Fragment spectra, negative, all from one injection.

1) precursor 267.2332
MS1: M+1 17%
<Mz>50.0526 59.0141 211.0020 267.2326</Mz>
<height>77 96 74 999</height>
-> Best ion formula, uncertain: C17H31O2-. Retention 322 s. Energy setting: 77.

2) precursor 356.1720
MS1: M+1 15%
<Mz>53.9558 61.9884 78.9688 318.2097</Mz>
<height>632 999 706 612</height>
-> Best ion formula, uncertain: C17H26NO7-. A better scan would help confirm this. Much of the strong signal is not assigned to this ion. Retention 316 s. Energy setting: 77.

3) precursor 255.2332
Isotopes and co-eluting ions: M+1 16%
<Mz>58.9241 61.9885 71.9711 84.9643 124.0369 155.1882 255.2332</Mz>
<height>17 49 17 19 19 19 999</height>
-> Best ion formula, uncertain: C16H31O2-. Retention 321 s. Energy setting: 77.

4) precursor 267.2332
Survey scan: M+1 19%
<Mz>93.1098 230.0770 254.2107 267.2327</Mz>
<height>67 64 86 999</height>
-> Best ion formula, uncertain: C17H31O2-. Retention 318 s. Energy setting: 77.

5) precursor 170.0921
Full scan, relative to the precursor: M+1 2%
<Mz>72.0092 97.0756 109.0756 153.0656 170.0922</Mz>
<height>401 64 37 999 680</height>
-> Mass differences fit NH3 to 153.0656. Formula: undetermined. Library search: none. Retention 317 s. Energy setting: 77.

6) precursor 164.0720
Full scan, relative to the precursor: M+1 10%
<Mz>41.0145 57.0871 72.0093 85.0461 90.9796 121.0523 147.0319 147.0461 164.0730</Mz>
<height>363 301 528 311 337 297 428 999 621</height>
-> Composition C9H10NO2-; not identified further. A better scan would help confirm this. Retention 317 s. Energy setting: 77.

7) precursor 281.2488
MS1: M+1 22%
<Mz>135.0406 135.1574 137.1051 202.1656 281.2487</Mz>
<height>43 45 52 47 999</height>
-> Composition C18H33O2-; not identified further. Retention 321 s. Energy setting: 77.

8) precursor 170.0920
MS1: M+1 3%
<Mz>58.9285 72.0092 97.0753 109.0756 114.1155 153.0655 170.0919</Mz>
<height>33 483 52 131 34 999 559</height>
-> Mass differences fit NH3 to 153.0655. Formula: undetermined. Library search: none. Retention 320 s. Energy setting: 77.

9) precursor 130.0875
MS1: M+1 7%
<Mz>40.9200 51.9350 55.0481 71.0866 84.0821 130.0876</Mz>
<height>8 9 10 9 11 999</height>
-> Composition C6H12NO2-; not identified further. Retention 321 s. Energy setting: 77.

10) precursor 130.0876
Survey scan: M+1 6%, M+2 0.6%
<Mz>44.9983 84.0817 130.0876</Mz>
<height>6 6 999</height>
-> Composition C6H12NO2-; not identified further. Likely class: Carboxylic acids and derivatives. A better scan would help confirm this. Retention 318 s. Energy setting: 77.
Annotated peaks: 130.0876 precursor | 84.0817 C5H10N- loss of CH2O2 | 44.9983 CHO2- loss of C5H11N

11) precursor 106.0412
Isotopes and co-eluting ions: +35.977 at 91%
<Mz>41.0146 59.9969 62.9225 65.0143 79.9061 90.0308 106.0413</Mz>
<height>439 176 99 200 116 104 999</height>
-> Likely formula C5H5N3 ([M-H]-, ion C5H4N3-). A better scan would help confirm this. Retention 319 s. Energy setting: 77.
Annotated peaks: 106.0413 precursor | 65.0143 C3HN2- loss of C2H3N

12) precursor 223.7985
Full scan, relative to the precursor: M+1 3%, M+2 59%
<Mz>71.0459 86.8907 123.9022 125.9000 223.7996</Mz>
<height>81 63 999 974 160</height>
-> Reads as inorganic or metal-containing ion. A better scan would help confirm this. Retention 320 s. Energy setting: 77.

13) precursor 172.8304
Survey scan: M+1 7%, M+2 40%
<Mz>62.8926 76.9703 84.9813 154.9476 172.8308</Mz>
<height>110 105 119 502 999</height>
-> Reads as inorganic or metal-containing ion. Retention 322 s. Energy setting: 77.

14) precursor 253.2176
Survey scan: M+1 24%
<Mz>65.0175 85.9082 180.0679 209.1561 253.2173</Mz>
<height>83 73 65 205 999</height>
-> Likely formula C16H30O2 ([M-H]-, ion C16H29O2-). Retention 318 s. Energy setting: 77.

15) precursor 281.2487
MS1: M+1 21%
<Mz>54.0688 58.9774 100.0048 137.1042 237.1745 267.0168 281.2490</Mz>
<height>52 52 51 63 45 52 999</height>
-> Best ion formula, uncertain: C18H33O2-. Retention 317 s. Energy setting: 77.

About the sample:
Organism or sample type: Escherichia coli
Mass spectrometer: Thermo Orbitrap Exploris 240
Strain: clinical isolate
Material: bacterial cell pellet
Treatment: untreated growth control
Time: 2 h
This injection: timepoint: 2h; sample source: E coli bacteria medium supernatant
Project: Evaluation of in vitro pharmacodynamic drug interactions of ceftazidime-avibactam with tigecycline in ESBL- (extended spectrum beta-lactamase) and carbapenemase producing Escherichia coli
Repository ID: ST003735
